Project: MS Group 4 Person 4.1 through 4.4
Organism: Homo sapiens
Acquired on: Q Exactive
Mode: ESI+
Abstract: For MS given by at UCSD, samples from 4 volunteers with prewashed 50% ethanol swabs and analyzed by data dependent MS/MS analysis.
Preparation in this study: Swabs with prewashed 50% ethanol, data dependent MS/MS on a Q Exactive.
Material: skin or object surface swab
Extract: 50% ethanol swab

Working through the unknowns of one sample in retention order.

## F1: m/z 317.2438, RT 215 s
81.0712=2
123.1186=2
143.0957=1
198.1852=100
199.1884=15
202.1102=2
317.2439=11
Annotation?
Formula candidates: C16H33N2O4+, score 0.23.

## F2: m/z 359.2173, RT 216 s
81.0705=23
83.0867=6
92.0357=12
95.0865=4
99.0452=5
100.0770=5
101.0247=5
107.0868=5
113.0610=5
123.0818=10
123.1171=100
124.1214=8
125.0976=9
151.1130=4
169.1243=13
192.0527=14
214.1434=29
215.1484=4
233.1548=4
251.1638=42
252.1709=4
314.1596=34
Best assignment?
Likely formula C17H27NO6 ([M+NH4]+, ion C17H31N2O6+). Estimated probability 0.83.
Fragment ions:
81.0705 C6H9+
83.0867 C6H11+
95.0865 C7H11+
99.0452 C5H7O2+
107.0868 C8H11+
151.1130 C10H15O+
192.0527 C9H8N2O3+•
214.1434 C11H20NO3+ loss of C6H11NO3
233.1548 C15H21O2+ loss of C2H10N2O4
251.1638 C15H23O3+ loss of C2H8N2O3
314.1596 C15H24NO6+ loss of C2H7N

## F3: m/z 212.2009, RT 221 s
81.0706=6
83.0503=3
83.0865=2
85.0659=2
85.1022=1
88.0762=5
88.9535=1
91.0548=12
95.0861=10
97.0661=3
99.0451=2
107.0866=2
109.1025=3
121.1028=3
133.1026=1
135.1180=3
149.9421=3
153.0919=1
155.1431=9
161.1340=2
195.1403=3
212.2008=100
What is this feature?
Likely formula C13H25NO ([M+H]+, ion C13H26NO+). Estimated probability 0.81.
Fragment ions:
81.0706 C6H9+ loss of C7H17NO
83.0503 C5H7O+ loss of C8H19N
83.0865 C6H11+ loss of C7H15NO
85.0659 C5H9O+ loss of C8H17N
85.1022 C6H13+ loss of C7H13NO
88.0762 C4H10NO+ loss of C9H16
91.0548 C7H7+ loss of C6H19NO
95.0861 C7H11+ loss of C6H15NO
107.0866 C8H11+ loss of C5H15NO
135.1180 C10H15+ loss of C3H11NO
155.1431 C10H19O+ loss of C3H7N
212.2008 precursor

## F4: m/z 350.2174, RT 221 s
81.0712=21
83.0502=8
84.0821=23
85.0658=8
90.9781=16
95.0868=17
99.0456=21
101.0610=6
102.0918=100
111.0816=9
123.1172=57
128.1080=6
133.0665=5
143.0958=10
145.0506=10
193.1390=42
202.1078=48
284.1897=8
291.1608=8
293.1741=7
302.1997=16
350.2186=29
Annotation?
Small ions: 102.0918 C5H12NO+.

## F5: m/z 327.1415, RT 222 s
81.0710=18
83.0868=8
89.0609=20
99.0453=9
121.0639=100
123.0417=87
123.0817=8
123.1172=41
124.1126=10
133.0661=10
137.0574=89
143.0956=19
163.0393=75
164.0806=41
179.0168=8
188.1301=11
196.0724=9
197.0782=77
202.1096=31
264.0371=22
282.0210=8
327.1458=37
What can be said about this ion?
Ion formula probably C14H24NaO7+. This spectrum alone may not be enough to confirm it. Estimated probability 0.71.
Fragment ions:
81.0710 C6H9+
89.0609 C4H9O2+
99.0453 C5H7O2+
123.0417 C5H8NaO2+
123.0817 C8H11O+
133.0661 C9H9O+ loss of C5H15NaO6
137.0574 C6H10NaO2+ loss of C8H14O5
163.0393 C9H7O3+ loss of C5H17NaO4
179.0168 C3H8NaO7+ loss of C11H16
197.0782 C8H14NaO4+ loss of C6H10O3
327.1458 precursor

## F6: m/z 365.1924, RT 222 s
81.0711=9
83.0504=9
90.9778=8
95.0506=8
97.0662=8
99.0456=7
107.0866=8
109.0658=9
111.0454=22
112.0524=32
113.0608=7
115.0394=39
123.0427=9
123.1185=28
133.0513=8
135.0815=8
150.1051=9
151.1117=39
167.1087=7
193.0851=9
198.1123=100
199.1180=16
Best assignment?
Small ions: 151.1117 C10H15O+, 133.0513 C6H5N4+, 115.0394 C5H7O3+.

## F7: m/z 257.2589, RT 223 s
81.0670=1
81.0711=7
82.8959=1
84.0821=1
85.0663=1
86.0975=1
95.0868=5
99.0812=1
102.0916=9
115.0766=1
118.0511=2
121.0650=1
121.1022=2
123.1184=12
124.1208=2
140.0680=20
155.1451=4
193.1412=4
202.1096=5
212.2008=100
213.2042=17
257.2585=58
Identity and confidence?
Mass differences fit C2H7N to 212.2008. Small ions: 102.0916 C5H12NO+. Formula candidates: C15H33N2O+, score 0.14.

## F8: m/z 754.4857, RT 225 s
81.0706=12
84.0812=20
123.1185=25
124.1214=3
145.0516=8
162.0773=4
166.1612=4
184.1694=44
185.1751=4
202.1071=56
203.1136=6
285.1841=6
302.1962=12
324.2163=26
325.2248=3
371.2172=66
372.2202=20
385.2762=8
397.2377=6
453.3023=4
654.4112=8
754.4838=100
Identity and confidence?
Small ions: 145.0516 C7H5N4+, 84.0812 C5H10N+, 81.0706 C6H9+.

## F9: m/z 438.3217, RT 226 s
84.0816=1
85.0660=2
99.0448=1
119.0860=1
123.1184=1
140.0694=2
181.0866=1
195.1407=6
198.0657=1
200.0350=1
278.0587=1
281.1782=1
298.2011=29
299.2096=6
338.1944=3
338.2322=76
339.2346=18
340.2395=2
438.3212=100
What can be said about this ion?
Formula candidates: C25H44NO5+, score 0.68. If C25H44NO5+: assigned ions: 338.2322 C19H32NO4+, 298.2011 C16H28NO4+.

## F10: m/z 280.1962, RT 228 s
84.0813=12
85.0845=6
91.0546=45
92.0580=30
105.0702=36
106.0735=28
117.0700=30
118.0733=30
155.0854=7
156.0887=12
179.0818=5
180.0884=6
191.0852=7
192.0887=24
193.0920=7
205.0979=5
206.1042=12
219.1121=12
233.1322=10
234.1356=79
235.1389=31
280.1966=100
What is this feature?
No annotation.

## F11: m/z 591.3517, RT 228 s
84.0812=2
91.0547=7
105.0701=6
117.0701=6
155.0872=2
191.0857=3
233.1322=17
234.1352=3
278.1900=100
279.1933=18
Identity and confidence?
Small ions: 117.0701 C9H9+, 105.0701 C8H9+, 91.0547 C7H7+.

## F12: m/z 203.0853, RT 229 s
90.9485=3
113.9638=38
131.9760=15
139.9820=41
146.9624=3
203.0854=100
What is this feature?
Likely inorganic or metal-containing ion. Estimated probability 0.80.

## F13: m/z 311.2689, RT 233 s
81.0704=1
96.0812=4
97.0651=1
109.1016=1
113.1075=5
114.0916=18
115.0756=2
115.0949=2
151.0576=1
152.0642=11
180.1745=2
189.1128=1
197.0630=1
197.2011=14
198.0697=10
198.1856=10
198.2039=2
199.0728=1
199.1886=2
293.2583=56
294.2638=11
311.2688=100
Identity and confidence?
The ion is C18H35N2O2+.

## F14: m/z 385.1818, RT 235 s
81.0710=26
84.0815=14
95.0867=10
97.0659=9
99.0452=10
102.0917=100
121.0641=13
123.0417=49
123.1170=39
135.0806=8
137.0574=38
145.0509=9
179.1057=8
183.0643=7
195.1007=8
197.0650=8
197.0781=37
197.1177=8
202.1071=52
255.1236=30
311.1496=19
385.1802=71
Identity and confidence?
Small ions: 145.0509 C7H5N4+, 135.0806 C9H11O+, 102.0917 C5H12NO+, 84.0815 C5H10N+.

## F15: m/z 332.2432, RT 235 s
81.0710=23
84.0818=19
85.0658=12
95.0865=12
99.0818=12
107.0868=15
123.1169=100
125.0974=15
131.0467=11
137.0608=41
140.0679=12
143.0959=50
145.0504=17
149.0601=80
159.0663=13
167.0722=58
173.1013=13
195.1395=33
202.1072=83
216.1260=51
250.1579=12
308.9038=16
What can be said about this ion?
Formula candidates: C17H34NO5+, score 0.22.
